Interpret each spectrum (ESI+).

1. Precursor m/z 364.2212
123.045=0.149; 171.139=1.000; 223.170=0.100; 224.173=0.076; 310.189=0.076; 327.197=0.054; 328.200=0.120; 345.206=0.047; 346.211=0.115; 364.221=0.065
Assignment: C21H31O5+; most likely C21H30O5 as [M+H]+. No structure assigned. What was isolated is the M+1 isotope of that ion. (p = 0.86). Eluted at 1155 s.

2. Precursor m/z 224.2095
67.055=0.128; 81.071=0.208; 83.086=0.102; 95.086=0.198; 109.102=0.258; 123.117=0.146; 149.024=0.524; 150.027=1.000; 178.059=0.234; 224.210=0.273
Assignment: Ion formula C15H27O+; adduct and structure open. What was isolated is the M+1 isotope of that ion. Eluted at 1166 s.

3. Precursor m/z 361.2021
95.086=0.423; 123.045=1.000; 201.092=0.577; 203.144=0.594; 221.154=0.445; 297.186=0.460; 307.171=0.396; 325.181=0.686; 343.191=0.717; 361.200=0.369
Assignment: C21H29O5+; most likely C21H28O5 as [M+H]+. No structure assigned. (p = 0.87). Eluted at 1159 s.
Peak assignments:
- 95.086 = C7H11+
- 123.045 = C7H7O2+
- 201.092 = C13H13O2+
- 203.144 = C14H19O+
- 221.154 = C14H21O2+
- 297.186 = C20H25O2+
- 307.171 = C21H23O2+
- 325.181 = C21H25O3+
- 361.200 = C21H29O5+ (precursor)

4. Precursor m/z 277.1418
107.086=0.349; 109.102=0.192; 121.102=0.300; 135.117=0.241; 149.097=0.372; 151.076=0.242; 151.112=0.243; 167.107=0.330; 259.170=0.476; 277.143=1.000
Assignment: Ion formula probably C14H22NaO4+. Another ion of the same compound would help confirm this. (p = 0.77). Eluted at 1182 s.
Peak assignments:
- 107.086 = C8H11+
- 109.102 = C8H13+
- 121.102 = C9H13+
- 135.117 = C10H15+
- 149.097 = C10H13O+
- 151.076 = C9H11O2+
- 151.112 = C10H15O+
- 167.107 = C10H15O2+
- 277.143 = C14H22NaO4+ (precursor)

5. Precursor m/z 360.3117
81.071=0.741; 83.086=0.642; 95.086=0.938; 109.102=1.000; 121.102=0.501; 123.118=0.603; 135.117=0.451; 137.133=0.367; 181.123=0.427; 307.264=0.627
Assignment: C20H42NO4+; most likely C20H38O4 as [M+NH4]+. No structure assigned. (p = 0.84). Eluted at 1168 s.
Peak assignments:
- 81.071 = C6H9+
- 83.086 = C6H11+
- 95.086 = C7H11+
- 109.102 = C8H13+
- 121.102 = C9H13+
- 123.118 = C9H15+
- 135.117 = C10H15+
- 137.133 = C10H17+
- 181.123 = C11H17O2+
- 307.264 = C20H35O2+

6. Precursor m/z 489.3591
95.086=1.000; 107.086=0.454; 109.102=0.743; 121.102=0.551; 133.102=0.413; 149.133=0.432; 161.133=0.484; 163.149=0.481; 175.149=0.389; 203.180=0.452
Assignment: Small ions: 163.149 C12H19+, 161.133 C12H17+, 149.133 C11H17+, 133.102 C10H13+, 121.102 C9H13+, 109.102 C8H13+, 107.086 C8H11+, 95.086 C7H11+. Formula: undetermined. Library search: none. Eluted at 1159 s.

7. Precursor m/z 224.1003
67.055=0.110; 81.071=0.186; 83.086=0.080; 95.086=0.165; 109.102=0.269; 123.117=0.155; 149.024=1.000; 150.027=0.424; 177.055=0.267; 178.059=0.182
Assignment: Likely Diethyl phthalate, CCOC(=O)c1ccccc1C(=O)OCC (C12H14O4, [M+H]+). What was isolated is the M+1 isotope of that ion. (p = 0.77). Eluted at 1166 s.

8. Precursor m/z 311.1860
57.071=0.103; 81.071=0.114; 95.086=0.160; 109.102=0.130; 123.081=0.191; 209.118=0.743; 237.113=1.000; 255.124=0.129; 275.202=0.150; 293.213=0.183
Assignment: C17H27O5+; most likely C17H26O5 as [M+H]+. No structure assigned. (p = 0.85). Eluted at 1169 s.
Peak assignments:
- 57.071 = C4H9+
- 81.071 = C6H9+
- 95.086 = C7H11+
- 109.102 = C8H13+
- 123.081 = C8H11O+
- 209.118 = C12H17O3+
- 237.113 = C13H17O4+
- 255.124 = C13H19O5+

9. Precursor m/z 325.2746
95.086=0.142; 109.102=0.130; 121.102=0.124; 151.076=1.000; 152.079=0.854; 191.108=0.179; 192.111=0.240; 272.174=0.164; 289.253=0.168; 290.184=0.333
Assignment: C20H37O3+; most likely C20H36O3 as [M+H]+. No structure assigned. Much of the strong signal is not assigned to this ion. Eluted at 1165 s.

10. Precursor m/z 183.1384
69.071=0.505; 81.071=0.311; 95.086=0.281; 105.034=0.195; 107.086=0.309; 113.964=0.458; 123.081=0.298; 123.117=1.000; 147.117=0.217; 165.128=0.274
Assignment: C11H19O2+; most likely C11H18O2 as [M+H]+. No structure assigned. (p = 0.75). Eluted at 1151 s.
Peak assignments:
- 69.071 = C5H9+
- 81.071 = C6H9+
- 95.086 = C7H11+
- 107.086 = C8H11+
- 123.081 = C8H11O+
- 123.117 = C9H15+
- 147.117 = C11H15+
- 165.128 = C11H17O+
Possible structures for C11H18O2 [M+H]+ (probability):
- CC1(C)CCCC2(C)OC(=O)CC12, p=0.09
- 6-(3-hexenyl)tetrahydro-2H-pyran-2-one, CCC=CCCC1CCCC(=O)O1, p=0.07
- something else, p=0.84

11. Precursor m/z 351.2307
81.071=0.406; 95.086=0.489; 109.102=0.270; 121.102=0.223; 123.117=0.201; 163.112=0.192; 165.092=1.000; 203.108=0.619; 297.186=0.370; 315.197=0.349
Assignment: Small ions: 163.112 C11H15O+, 123.117 C9H15+, 121.102 C9H13+, 109.102 C8H13+, 95.086 C7H11+, 81.071 C6H9+. Ranked ion formulas (unconfirmed): C22H32NaO2+ (94% of fragment height). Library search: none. Eluted at 1156 s.

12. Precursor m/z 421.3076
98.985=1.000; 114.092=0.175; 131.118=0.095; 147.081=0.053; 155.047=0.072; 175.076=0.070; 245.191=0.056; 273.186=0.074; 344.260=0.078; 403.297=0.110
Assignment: Small ions: 131.118 C6H15N2O+, 114.092 C6H12NO+. Formula: undetermined. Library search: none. Eluted at 1173 s.

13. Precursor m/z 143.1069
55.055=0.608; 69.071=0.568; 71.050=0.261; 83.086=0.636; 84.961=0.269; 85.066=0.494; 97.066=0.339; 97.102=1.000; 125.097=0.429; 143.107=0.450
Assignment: C8H15O2+; most likely C8H14O2 as [M+H]+. No structure assigned. (p = 0.83). Eluted at 1171 s.
Peak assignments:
- 55.055 = C4H7+
- 69.071 = C5H9+
- 71.050 = C4H7O+
- 83.086 = C6H11+
- 85.066 = C5H9O+
- 97.066 = C6H9O+
- 97.102 = C7H13+
- 125.097 = C8H13O+
- 143.107 = C8H15O2+ (precursor)

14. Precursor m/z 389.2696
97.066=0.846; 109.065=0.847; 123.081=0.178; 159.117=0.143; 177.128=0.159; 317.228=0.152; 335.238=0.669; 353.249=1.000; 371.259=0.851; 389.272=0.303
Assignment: Tentatively 12beta-Hydroxy-3-oxochol-4-en-24-oic Acid, CC(CCC(=O)O)C1CCC2C3CCC4=CC(=O)CCC4(C)C3CC(O)C12C or a related isomer (C24H36O4, [M+H]+). Class: Steroids and steroid derivatives. (p = 0.51). Eluted at 1160 s.
Peak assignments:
- 97.066 = C6H9O+
- 109.065 = C7H9O+
- 123.081 = C8H11O+
- 159.117 = C12H15+
- 177.128 = C12H17O+
- 317.228 = C24H29+
- 335.238 = C24H31O+
- 353.249 = C24H33O2+
- 371.259 = C24H35O3+
- 389.272 = C24H37O4+ (precursor)
Possible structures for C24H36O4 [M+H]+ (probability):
- 12beta-Hydroxy-3-oxochol-4-en-24-oic Acid, CC(CCC(=O)O)C1CCC2C3CCC4=CC(=O)CCC4(C)C3CC(O)C12C, p=0.17
- 6beta-Hydroxy-3-oxochol-4-en-24-oic Acid, CC(CCC(=O)O)C1CCC2C3CC(O)C4=CC(=O)CCC4(C)C3CCC12C, p=0.05
- something else, p=0.78

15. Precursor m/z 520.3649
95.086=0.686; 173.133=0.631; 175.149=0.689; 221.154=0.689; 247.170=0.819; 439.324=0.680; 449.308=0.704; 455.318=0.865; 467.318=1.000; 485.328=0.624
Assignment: Tentatively ilexgeninA, CC1CCC2(C(=O)O)CCC3(C)C(=CCC4C5(C)CCC(O)C(C)(C(=O)O)C5CCC43C)C2C1(C)O or a related isomer (C30H46O6, [M+NH4]+). Class: Prenol lipids. (p = 0.52). Eluted at 1150 s.
Peak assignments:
- 95.086 = C7H11+
- 173.133 = C13H17+
- 175.149 = C13H19+
- 221.154 = C14H21O2+
- 247.170 = C16H23O2+
- 439.324 = C29H43O3+
- 449.308 = C30H41O3+
- 455.318 = C29H43O4+
- 467.318 = C30H43O4+
- 485.328 = C30H45O5+

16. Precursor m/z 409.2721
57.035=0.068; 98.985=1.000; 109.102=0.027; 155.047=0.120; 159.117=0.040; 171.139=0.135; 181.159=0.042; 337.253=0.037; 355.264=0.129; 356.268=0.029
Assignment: Ion formula probably C20H42O6P+. (p = 0.58). Eluted at 1165 s.
Peak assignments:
- 57.035 = C3H5O+
- 98.985 = H4O4P+
- 155.047 = C4H12O4P+
- 171.139 = C10H19O2+
- 181.159 = C12H21O+

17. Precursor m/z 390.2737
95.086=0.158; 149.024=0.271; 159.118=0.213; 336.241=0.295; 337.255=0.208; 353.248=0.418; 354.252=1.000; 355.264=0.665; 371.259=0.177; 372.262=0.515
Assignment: Small ions: 159.118 C12H15+, 95.086 C7H11+. Formula: undetermined. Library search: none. Eluted at 1181 s.

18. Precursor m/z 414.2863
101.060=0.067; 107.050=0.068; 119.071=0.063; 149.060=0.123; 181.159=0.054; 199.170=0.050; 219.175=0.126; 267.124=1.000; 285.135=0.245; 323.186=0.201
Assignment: Ion formula C22H40NO6+; adduct and structure open. Much of the strong signal is not assigned to this ion. Eluted at 1165 s.

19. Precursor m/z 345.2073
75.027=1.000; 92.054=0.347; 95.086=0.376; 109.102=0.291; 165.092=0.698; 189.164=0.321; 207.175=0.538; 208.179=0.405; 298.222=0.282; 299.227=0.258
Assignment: Ion formula probably C21H29O4+. (p = 0.56). Eluted at 1180 s.
Peak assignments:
- 95.086 = C7H11+
- 109.102 = C8H13+
- 165.092 = C10H13O2+
- 189.164 = C14H21+
- 207.175 = C14H23O+

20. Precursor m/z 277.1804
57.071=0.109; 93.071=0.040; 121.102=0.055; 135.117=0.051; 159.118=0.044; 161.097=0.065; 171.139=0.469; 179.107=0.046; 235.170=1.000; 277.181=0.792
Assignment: C17H25O3+; most likely C17H24O3 as [M+H]+. No structure assigned. (p = 0.72). Eluted at 1151 s.
Peak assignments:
- 57.071 = C4H9+
- 121.102 = C9H13+
- 135.117 = C10H15+
- 159.118 = C12H15+
- 161.097 = C11H13O+
- 171.139 = C10H19O2+
- 179.107 = C11H15O2+
- 235.170 = C15H23O2+
- 277.181 = C17H25O3+ (precursor)

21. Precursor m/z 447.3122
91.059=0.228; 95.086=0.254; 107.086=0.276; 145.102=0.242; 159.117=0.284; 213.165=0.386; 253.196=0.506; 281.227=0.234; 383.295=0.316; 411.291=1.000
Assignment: Small ions: 159.117 C12H15+, 145.102 C11H13+, 107.086 C8H11+, 95.086 C7H11+. Formula: undetermined. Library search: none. Eluted at 1166 s.

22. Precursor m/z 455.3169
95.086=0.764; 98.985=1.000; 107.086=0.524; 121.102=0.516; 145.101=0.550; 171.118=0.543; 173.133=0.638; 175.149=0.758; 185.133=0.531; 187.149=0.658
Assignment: Ion formula C29H43O4+; adduct and structure open. (p = 1.00). Eluted at 1175 s.
Peak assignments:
- 95.086 = C7H11+
- 107.086 = C8H11+
- 121.102 = C9H13+
- 145.101 = C11H13+
- 171.118 = C13H15+
- 173.133 = C13H17+
- 175.149 = C13H19+
- 185.133 = C14H17+
- 187.149 = C14H19+

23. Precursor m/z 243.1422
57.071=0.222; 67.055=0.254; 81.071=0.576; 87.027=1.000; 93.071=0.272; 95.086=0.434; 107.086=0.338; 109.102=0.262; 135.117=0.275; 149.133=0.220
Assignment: Ranked ion formulas (unconfirmed): C13H23O2S+ (84% of fragment height). Assuming C13H23O2S+: fragments: 149.133 C11H17+, 135.117 C10H15+, 109.102 C8H13+, 107.086 C8H11+, 95.086 C7H11+, 93.071 C7H9+, 87.027 C4H7S+, 81.071 C6H9+, 67.055 C5H7+, 57.071 C4H9+. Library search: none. Eluted at 1175 s.

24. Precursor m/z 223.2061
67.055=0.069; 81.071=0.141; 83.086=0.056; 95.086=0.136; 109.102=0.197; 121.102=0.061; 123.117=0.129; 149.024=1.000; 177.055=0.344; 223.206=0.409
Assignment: C15H27O+; most likely C15H26O as [M+H]+. No structure assigned. Much of the strong signal is not assigned to this ion. Eluted at 1163 s.

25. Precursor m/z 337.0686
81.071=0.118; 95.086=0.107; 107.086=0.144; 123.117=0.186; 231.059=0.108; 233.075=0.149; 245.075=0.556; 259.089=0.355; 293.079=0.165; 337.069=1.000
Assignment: Neutral losses: CO2 to 293.079. Small ions: 123.117 C9H15+, 107.086 C8H11+, 95.086 C7H11+, 81.071 C6H9+. Formula: undetermined. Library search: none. Eluted at 1180 s.

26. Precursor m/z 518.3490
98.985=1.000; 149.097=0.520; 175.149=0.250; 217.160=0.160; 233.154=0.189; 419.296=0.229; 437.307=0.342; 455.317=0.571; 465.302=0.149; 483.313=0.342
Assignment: C30H48NO6+; most likely C30H44O6 as [M+NH4]+. No structure assigned. (p = 0.94). Eluted at 1167 s.
Peak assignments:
- 149.097 = C10H13O+
- 175.149 = C13H19+
- 217.160 = C15H21O+
- 233.154 = C15H21O2+
- 419.296 = C29H39O2+
- 437.307 = C29H41O3+
- 455.317 = C29H43O4+
- 465.302 = C30H41O4+
- 483.313 = C30H43O5+

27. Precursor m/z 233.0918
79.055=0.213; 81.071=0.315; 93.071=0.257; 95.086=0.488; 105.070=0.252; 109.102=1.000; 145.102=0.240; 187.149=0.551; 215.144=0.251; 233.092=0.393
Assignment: Ion formula probably C8H19NaO4P+. Class: Organic phosphoric acids and derivatives. Another ion of the same compound would help confirm this. (p = 0.88). Eluted at 1171 s.
Peak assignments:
- 79.055 = C6H7+
- 81.071 = C6H9+
- 93.071 = C7H9+
- 95.086 = C7H11+
- 105.070 = C8H9+
- 109.102 = C8H13+
- 233.092 = C8H19NaO4P+ (precursor)

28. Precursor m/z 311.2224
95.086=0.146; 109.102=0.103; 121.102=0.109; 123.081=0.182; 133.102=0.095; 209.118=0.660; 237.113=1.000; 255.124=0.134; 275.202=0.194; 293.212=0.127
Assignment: Ion formula C18H31O4+; adduct and structure open. (p = 0.99). Eluted at 1169 s.
Peak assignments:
- 95.086 = C7H11+
- 109.102 = C8H13+
- 121.102 = C9H13+
- 123.081 = C8H11O+
- 133.102 = C10H13+
- 209.118 = C12H17O3+
- 275.202 = C18H27O2+
- 293.212 = C18H29O3+

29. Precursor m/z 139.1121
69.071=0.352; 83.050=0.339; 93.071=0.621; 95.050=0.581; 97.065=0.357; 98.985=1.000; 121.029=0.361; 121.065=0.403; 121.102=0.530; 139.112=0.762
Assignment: C9H15O+; most likely C9H14O as [M+H]+. No structure assigned. (p = 0.82). Eluted at 1157 s.
Peak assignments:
- 69.071 = C5H9+
- 83.050 = C5H7O+
- 93.071 = C7H9+
- 95.050 = C6H7O+
- 97.065 = C6H9O+
- 121.102 = C9H13+
- 139.112 = C9H15O+ (precursor)
Possible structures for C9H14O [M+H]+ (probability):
- 2-pentylfuran, CCCCCc1ccco1, p=0.04
- 3-methylocta-1,4,6-trien-3-ol, C=CC(C)(O)C=CC=CC, p=0.04
- 7-methyloct-6-en-1-yn-3-ol, C#CC(O)CCC=C(C)C, p=0.04
- something else, p=0.88

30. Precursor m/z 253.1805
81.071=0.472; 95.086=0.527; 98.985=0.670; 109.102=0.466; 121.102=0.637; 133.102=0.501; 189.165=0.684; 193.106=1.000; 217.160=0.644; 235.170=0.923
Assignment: Ion formula C15H25O3+; adduct and structure open. (p = 1.00). Eluted at 1174 s.
Peak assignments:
- 81.071 = C6H9+
- 95.086 = C7H11+
- 109.102 = C8H13+
- 121.102 = C9H13+
- 133.102 = C10H13+
- 189.165 = C14H21+
- 217.160 = C15H21O+
- 235.170 = C15H23O2+

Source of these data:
Source given for the study: C57BL/6
Acquired on: Q-Exactive
Preparation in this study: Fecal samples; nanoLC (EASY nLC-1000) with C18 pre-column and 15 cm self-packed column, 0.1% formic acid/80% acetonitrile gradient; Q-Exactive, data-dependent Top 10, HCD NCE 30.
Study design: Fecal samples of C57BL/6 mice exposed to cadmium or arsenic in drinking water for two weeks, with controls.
Method: nanoLC Q-Exactive positive DDA
Data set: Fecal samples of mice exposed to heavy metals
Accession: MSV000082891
